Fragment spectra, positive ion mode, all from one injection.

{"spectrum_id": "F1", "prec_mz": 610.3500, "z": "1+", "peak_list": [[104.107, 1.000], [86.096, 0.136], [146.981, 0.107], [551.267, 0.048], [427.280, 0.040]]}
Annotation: By mass alone: 104.107 C5H14NO+, 86.096 C5H12N+. Possible markers: 104.107 (choline). RT = 325 s

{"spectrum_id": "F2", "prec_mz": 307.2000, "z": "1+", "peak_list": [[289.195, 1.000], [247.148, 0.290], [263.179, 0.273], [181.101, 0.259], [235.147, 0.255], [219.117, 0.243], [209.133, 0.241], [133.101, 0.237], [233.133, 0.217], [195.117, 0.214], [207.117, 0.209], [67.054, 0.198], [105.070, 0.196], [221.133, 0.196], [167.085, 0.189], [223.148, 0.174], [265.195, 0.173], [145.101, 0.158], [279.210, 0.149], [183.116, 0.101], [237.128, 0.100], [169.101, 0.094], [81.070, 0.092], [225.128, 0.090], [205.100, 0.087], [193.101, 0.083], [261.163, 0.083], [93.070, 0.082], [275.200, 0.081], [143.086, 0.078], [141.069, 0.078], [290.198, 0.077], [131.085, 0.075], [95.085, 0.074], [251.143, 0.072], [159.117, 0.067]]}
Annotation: By mass alone: 159.117 C12H15+, 145.101 C11H13+, 143.086 C11H11+, 133.101 C10H13+, 131.085 C10H11+, 105.070 C8H9+, 95.085 C7H11+, 93.070 C7H9+, 81.070 C6H9+, 67.054 C5H7+. RT = 311 s

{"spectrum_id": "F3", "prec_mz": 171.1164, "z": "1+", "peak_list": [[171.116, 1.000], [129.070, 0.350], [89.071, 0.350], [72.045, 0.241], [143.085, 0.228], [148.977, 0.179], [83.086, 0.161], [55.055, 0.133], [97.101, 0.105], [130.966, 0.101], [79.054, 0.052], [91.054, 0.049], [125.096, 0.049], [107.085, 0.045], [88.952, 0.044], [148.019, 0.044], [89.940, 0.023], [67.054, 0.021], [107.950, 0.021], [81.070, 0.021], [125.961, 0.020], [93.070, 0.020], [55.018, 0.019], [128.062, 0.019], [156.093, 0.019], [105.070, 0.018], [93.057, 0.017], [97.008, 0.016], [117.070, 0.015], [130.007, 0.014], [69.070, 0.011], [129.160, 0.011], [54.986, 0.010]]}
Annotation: Ion formula probably C13H15+. May be an in-source fragment. RT = 292 s

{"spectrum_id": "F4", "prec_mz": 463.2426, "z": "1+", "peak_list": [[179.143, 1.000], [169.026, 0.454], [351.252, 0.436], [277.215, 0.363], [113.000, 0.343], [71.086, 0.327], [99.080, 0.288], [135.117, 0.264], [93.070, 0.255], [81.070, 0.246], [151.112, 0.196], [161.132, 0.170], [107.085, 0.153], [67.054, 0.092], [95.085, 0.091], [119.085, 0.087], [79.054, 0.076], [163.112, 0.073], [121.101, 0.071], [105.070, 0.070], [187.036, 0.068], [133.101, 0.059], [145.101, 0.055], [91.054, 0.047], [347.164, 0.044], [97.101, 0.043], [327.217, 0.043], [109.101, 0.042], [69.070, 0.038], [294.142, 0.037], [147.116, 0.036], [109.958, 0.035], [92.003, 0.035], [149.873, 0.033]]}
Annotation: By mass alone: 163.112 C11H15O+, 161.132 C12H17+, 151.112 C10H15O+, 145.101 C11H13+, 135.117 C10H15+, 133.101 C10H13+, 121.101 C9H13+, 119.085 C9H11+, 107.085 C8H11+, 105.070 C8H9+, 99.080 C6H11O+, 95.085 C7H11+, 93.070 C7H9+, 81.070 C6H9+, 79.054 C6H7+, 71.086 C5H11+, 67.054 C5H7+. Candidate ion formulas, none certain: C22H40O8P+ 0.19. RT = 325 s

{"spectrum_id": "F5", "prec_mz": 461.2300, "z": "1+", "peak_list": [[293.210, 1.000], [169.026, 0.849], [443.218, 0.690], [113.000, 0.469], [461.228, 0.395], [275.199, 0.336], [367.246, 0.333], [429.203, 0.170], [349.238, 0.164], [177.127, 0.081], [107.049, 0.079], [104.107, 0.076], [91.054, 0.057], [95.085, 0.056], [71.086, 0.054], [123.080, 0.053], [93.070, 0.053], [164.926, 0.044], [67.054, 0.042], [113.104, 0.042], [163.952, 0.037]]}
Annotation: Candidate ion formulas, none certain: C22H38O8P+ 0.70. The first would be C22H37O8P as [M+H]+. If C22H38O8P+: assigned ions: 443.218 C22H36O7P+, 429.203 C21H34O7P+, 367.246 C21H35O5+, 349.238 C21H33O4+, 293.210 C18H29O3+, 275.199 C18H27O2+, 177.127 C12H17O+, 169.026 C4H10O5P+, 123.080 C8H11O+, 113.000 CH6O4P+, 107.049 C7H7O+, 95.085 C7H11+, 93.070 C7H9+, 91.054 C7H7+, 71.086 C5H11+, 67.054 C5H7+. RT = 307 s

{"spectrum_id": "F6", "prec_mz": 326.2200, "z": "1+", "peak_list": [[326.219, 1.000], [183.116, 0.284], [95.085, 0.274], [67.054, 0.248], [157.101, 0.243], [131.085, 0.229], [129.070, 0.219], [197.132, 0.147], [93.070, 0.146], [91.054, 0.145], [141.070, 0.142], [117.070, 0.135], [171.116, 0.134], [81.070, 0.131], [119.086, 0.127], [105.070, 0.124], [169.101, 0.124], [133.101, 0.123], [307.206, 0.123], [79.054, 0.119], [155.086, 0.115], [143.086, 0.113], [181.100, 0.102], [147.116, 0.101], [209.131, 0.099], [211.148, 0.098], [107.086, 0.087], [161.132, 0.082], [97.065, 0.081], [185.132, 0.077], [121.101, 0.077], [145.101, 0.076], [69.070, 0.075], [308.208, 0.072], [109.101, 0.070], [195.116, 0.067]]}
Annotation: By mass alone: 171.116 C13H15+, 161.132 C12H17+, 157.101 C12H13+, 147.116 C11H15+, 145.101 C11H13+, 143.086 C11H11+, 133.101 C10H13+, 131.085 C10H11+, 129.070 C10H9+, 121.101 C9H13+, 119.086 C9H11+, 117.070 C9H9+, 109.101 C8H13+, 107.086 C8H11+, 105.070 C8H9+, 97.065 C6H9O+, 95.085 C7H11+, 93.070 C7H9+, 91.054 C7H7+, 81.070 C6H9+, 79.054 C6H7+, 69.070 C5H9+, 67.054 C5H7+. Possible markers: 91.054 (benzyl or tropylium). RT = 291 s

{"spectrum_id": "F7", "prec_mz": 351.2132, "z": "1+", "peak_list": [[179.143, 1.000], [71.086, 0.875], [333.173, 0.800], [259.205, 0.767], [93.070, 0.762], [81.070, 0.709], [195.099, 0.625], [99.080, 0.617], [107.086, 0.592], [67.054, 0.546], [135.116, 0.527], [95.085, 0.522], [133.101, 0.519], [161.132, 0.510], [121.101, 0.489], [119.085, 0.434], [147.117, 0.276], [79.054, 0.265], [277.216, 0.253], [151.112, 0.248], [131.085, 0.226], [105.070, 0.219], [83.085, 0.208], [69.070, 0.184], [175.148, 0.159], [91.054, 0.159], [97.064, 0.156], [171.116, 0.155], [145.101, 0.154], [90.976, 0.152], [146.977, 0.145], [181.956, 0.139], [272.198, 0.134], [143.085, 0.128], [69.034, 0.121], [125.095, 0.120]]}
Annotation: By mass alone: 171.116 C13H15+, 161.132 C12H17+, 151.112 C10H15O+, 147.117 C11H15+, 145.101 C11H13+, 143.085 C11H11+, 135.116 C10H15+, 133.101 C10H13+, 131.085 C10H11+, 121.101 C9H13+, 119.085 C9H11+, 107.086 C8H11+, 105.070 C8H9+, 99.080 C6H11O+, 97.064 C6H9O+, 95.085 C7H11+, 93.070 C7H9+, 91.054 C7H7+, 83.085 C6H11+, 81.070 C6H9+, 79.054 C6H7+, 71.086 C5H11+, 69.070 C5H9+, 69.034 C4H5O+, 67.054 C5H7+. Possible markers: 91.054 (benzyl or tropylium). RT = 323 s

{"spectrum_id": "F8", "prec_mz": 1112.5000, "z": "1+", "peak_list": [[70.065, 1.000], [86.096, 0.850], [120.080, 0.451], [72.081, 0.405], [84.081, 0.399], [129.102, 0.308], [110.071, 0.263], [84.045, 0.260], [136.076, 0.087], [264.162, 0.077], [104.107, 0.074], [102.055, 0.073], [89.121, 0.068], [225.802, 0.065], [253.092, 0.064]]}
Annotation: By mass alone: 136.076 C8H10NO+, 120.080 C8H10N+, 110.071 C5H8N3+, 104.107 C5H14NO+, 102.055 C4H8NO2+, 86.096 C5H12N+, 84.081 C5H10N+, 84.045 C4H6NO+, 72.081 C4H10N+, 70.065 C4H8N+. Possible markers: 120.080 (phenylalanine immonium), 110.071 (histidine immonium), 86.096 (leucine or isoleucine immonium). RT = 285 s

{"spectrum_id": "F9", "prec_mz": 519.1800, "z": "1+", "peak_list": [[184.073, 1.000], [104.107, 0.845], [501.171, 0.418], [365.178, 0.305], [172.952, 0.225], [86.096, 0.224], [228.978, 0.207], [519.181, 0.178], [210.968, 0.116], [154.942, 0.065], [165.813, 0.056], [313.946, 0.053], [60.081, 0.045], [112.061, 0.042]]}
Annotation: Losses from the precursor: H2O to 501.171. By mass alone: 104.107 C5H14NO+, 86.096 C5H12N+. Possible markers: 104.107 (choline). RT = 305 s

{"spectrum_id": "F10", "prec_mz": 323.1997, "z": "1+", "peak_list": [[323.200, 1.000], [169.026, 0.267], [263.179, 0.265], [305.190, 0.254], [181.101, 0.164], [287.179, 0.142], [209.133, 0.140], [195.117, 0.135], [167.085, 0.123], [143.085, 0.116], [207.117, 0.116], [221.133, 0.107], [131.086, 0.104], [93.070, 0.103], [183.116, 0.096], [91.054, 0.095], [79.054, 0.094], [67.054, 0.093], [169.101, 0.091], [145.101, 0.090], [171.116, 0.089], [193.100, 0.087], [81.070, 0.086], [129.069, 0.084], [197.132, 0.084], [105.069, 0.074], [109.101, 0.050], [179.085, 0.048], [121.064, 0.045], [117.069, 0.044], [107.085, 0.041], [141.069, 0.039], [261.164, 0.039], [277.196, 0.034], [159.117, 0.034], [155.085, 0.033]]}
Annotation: Composition C22H27O2+; not identified further. Confidence 1.00. RT = 291 s.
Annotated peaks: 67.054 = C5H7+; 79.054 = C6H7+; 81.070 = C6H9+; 91.054 = C7H7+; 93.070 = C7H9+; 105.069 = C8H9+; 107.085 = C8H11+; 109.101 = C8H13+; 117.069 = C9H9+; 121.064 = C8H9O+; 129.069 = C10H9+ loss of C12H18O2; 131.086 = C10H11+ loss of C12H16O2; 141.069 = C11H9+ loss of C11H18O2; 143.085 = C11H11+ loss of C11H16O2; 145.101 = C11H13+ loss of C11H14O2; 155.085 = C12H11+ loss of C10H16O2; 159.117 = C12H15+ loss of C10H12O2; 167.085 = C13H11+ loss of C9H16O2; 169.101 = C13H13+ loss of C9H14O2; 171.116 = C13H15+ loss of C9H12O2; 179.085 = C14H11+ loss of C8H16O2; 181.101 = C14H13+ loss of C8H14O2; 183.116 = C14H15+ loss of C8H12O2; 193.100 = C15H13+ loss of C7H14O2; 195.117 = C15H15+ loss of C7H12O2; 197.132 = C15H17+ loss of C7H10O2; 207.117 = C16H15+ loss of C6H12O2; 209.133 = C16H17+ loss of C6H10O2; 221.133 = C17H17+ loss of C5H10O2; 261.164 = C20H21+ loss of C2H6O2; 263.179 = C20H23+ loss of C2H4O2; 277.196 = C21H25+ loss of CH2O2; 287.179 = C22H23+ loss of 2 H2O; 305.190 = C22H25O+ loss of H2O; 323.200 = C22H27O2+ precursor

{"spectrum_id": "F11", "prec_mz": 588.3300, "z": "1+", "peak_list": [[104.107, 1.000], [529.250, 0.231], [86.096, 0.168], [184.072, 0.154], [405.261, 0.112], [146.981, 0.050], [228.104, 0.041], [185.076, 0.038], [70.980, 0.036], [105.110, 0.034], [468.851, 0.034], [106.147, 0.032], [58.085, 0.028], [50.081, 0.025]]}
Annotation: By mass alone: 104.107 C5H14NO+, 86.096 C5H12N+. Possible markers: 104.107 (choline). RT = 304 s

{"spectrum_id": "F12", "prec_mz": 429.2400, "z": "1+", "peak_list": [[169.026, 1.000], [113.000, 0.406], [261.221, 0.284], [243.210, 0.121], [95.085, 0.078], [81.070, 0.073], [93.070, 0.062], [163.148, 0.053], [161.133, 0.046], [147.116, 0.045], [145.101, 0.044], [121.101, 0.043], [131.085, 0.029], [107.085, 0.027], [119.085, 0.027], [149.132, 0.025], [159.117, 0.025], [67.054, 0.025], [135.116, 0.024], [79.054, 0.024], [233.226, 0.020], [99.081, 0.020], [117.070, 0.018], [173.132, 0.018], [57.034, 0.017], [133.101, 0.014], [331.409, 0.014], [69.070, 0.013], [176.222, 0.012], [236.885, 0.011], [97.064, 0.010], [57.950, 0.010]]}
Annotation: By mass alone: 163.148 C12H19+, 95.085 C7H11+, 93.070 C7H9+, 81.070 C6H9+. Candidate ion formulas, none certain: C22H38O6P+ 0.32. RT = 322 s

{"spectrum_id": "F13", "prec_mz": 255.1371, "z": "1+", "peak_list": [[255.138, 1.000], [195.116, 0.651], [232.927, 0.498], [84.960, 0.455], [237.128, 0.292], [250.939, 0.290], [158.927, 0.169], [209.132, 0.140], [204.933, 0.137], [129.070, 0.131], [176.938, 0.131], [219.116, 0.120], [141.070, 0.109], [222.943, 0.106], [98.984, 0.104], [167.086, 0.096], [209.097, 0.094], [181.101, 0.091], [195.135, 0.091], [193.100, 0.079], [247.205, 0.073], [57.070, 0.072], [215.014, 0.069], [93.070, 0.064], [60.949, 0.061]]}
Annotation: Composition C17H19O2+; not identified further. RT = 318 s

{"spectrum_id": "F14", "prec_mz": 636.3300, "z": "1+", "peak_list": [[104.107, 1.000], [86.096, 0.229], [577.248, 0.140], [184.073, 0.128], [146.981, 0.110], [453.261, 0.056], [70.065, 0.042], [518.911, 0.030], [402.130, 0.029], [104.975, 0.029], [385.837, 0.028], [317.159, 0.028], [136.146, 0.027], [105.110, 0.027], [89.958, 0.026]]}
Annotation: By mass alone: 104.107 C5H14NO+, 86.096 C5H12N+. Possible markers: 104.107 (choline). RT = 289 s

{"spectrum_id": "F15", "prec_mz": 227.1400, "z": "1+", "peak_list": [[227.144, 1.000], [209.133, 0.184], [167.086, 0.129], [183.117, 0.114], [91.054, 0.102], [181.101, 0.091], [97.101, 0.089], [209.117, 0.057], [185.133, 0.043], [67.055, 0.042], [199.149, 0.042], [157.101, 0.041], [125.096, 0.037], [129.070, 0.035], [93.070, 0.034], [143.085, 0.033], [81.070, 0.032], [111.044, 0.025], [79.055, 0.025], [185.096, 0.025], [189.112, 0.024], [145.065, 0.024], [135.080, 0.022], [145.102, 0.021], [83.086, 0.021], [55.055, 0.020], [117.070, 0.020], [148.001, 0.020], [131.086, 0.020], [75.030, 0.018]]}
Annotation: By mass alone: 157.101 C12H13+, 135.080 C9H11O+, 131.086 C10H11+, 125.096 C8H13O+, 117.070 C9H9+, 111.044 C6H7O2+, 97.101 C7H13+, 93.070 C7H9+, 91.054 C7H7+, 83.086 C6H11+, 81.070 C6H9+, 79.055 C6H7+, 67.055 C5H7+, 55.055 C4H7+. Possible markers: 91.054 (benzyl or tropylium). RT = 317 s

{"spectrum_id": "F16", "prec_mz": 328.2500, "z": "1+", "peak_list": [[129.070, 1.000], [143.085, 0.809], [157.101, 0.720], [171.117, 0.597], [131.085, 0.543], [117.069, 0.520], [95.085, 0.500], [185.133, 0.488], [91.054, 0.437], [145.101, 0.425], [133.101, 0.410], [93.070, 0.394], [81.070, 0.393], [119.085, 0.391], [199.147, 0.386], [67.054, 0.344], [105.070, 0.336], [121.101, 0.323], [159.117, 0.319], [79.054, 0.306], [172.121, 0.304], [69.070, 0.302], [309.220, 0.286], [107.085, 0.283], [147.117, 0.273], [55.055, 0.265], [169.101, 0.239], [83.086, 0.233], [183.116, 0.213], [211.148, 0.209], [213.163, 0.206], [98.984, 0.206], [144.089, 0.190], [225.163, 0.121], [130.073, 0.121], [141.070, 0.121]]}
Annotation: By mass alone: 121.101 C9H13+, 119.085 C9H11+, 117.069 C9H9+, 107.085 C8H11+, 105.070 C8H9+, 95.085 C7H11+, 93.070 C7H9+, 91.054 C7H7+, 83.086 C6H11+, 81.070 C6H9+, 79.054 C6H7+, 69.070 C5H9+, 67.054 C5H7+, 55.055 C4H7+. Possible markers: 91.054 (benzyl or tropylium). RT = 318 s

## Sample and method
Organism or sample type: Mus musculus
MS platform: Q Exactive
Preparation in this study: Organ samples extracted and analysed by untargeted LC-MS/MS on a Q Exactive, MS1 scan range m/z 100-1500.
Run details: material: heart; sex: female
Study: ABX 3D Mouse Plates 22-28
Tags: 3DMouse
MassIVE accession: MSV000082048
